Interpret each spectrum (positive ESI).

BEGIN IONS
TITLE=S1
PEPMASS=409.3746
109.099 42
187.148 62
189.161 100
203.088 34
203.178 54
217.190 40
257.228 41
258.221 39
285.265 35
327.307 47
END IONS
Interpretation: No confident formula. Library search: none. Retention time: 9.2 min.

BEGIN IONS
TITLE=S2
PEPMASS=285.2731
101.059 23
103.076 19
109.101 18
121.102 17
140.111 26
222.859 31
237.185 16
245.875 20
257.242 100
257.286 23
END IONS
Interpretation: Mass differences fit C2H4 to 257.242. No confident formula. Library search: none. Retention time: 8.8 min.

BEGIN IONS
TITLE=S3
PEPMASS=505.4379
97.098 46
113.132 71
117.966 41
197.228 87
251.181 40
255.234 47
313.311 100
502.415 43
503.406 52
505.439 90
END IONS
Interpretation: By mass alone: 113.132 C8H17+. No confident formula. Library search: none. Retention time: 8.8 min.

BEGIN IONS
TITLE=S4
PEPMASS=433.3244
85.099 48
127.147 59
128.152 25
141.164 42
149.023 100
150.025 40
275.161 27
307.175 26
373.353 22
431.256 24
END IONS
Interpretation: By mass alone: 141.164 C10H21+, 127.147 C9H19+. No confident formula. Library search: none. Retention time: 8.9 min.

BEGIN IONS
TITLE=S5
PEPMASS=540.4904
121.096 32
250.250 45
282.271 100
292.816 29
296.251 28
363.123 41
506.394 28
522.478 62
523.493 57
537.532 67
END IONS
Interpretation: Mass differences fit H2O to 522.478. By mass alone: 121.096 C4H13N2O2+. No confident formula. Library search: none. Retention time: 9.3 min.

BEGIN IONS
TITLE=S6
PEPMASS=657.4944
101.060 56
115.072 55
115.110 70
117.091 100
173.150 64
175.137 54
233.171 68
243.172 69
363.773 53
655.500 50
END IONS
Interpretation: Tentative composition C33H70NO11+. The selected precursor is its M+1 isotope peak. Retention time: 9.4 min.

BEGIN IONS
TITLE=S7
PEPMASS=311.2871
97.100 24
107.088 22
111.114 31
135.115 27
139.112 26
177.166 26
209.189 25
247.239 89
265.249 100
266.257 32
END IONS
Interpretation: By mass alone: 97.100 C7H13+. No confident formula. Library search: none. Retention time: 8.8 min.

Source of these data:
Source: Homo sapiens
Mass spectrometer: maXis
Preparation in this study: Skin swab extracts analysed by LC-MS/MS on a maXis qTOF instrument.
Material: skin swab extract
Dataset: skin swabs
